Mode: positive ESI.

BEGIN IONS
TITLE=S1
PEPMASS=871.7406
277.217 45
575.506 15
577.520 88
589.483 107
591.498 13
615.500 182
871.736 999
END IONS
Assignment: Best ion formula, uncertain: C55H99O7+. Retention 570 s.
Assigned peaks: 277.217 C18H29O2+ | 577.520 C37H69O4+ | 589.483 C37H65O5+ | 591.498 C37H67O5+ | 615.500 C39H67O5+ | 871.736 C55H99O7+ (precursor)

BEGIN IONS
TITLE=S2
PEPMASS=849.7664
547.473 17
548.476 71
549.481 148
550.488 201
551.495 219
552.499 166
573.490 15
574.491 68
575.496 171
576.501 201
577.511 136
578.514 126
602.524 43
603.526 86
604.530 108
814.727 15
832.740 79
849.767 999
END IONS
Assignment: Mass differences fit NH3 to 832.740. No formula scored well. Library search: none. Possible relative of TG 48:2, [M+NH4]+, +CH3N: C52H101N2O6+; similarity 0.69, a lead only. Retention 610 s.

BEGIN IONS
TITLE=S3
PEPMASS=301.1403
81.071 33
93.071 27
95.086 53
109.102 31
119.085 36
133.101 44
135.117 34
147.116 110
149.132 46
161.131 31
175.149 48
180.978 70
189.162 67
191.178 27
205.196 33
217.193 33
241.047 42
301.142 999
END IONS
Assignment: Fragments with one fitting formula: 149.132 C11H17+, 135.117 C10H15+, 133.101 C10H13+, 119.085 C9H11+, 109.102 C8H13+, 95.086 C7H11+. No formula scored well. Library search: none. Retention 655 s.

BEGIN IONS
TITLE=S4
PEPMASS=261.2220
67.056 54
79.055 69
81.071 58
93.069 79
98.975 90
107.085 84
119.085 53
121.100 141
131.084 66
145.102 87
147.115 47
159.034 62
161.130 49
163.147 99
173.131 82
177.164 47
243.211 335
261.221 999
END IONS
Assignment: Mass differences fit H2O to 243.211. Fragments with one fitting formula: 119.085 C9H11+, 107.085 C8H11+, 93.069 C7H9+, 79.055 C6H7+. No formula scored well. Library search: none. Retention 599 s.

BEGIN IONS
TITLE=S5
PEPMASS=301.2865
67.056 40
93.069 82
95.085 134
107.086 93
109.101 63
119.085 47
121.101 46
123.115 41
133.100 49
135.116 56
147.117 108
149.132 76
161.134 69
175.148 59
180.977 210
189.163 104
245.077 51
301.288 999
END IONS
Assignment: Fragments with one fitting formula: 135.116 C10H15+, 133.100 C10H13+, 119.085 C9H11+, 109.101 C8H13+, 95.085 C7H11+, 93.069 C7H9+. No formula scored well. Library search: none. Retention 643 s.

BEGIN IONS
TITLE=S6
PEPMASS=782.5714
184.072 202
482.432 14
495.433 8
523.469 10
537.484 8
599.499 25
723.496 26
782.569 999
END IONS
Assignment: Best ion formula, uncertain: C44H81NO8P+. Class: Glycerophospholipids. Retention 591 s.
Assigned peaks: 184.072 C5H15NO4P+ | 523.469 C33H63O4+ | 537.484 C34H65O4+ | 599.499 C39H67O4+ (loss of C5H14NO4P) | 723.496 C41H72O8P+ (loss of C3H9N) | 782.569 C44H81NO8P+ (precursor)

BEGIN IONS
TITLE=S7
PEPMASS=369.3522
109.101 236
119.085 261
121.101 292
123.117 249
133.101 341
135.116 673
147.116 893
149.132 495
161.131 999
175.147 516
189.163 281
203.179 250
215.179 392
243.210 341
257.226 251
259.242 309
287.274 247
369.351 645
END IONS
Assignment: The ion is C27H45+. Class: Steroids and steroid derivatives. Retention 639 s.
Assigned peaks: 109.101 C8H13+ | 119.085 C9H11+ | 121.101 C9H13+ | 123.117 C9H15+ | 133.101 C10H13+ | 135.116 C10H15+ | 147.116 C11H15+ | 149.132 C11H17+ | 175.147 C13H19+ (loss of C14H26) | 189.163 C14H21+ (loss of C13H24) | 203.179 C15H23+ (loss of C12H22) | 215.179 C16H23+ (loss of C11H22) | 243.210 C18H27+ (loss of C9H18) | 257.226 C19H29+ (loss of C8H16) | 259.242 C19H31+ (loss of C8H14) | 287.274 C21H35+ (loss of C6H10) | 369.351 C27H45+ (precursor)

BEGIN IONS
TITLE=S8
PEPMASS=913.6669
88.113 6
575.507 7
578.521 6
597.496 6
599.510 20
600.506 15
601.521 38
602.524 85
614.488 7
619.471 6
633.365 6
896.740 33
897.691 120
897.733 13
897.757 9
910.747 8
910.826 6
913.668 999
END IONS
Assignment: Best ion formula, uncertain: C57H94KO6+. Another ion of the same compound would help confirm this. Retention 583 s.

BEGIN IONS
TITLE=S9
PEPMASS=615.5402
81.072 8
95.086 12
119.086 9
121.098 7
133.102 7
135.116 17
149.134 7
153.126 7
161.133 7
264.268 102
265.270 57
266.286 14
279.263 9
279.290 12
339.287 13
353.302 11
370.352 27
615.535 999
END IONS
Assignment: Fragments with one fitting formula: 161.133 C12H17+, 119.086 C9H11+, 95.086 C7H11+. No formula scored well. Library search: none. Retention 635 s.

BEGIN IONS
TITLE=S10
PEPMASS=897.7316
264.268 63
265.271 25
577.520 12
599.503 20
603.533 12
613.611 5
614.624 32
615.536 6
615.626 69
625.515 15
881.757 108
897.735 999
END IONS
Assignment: The ion is C55H102KO6+. Another ion of the same compound would help confirm this. Retention 638 s.

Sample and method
Sample: run type: pooled QC
Project: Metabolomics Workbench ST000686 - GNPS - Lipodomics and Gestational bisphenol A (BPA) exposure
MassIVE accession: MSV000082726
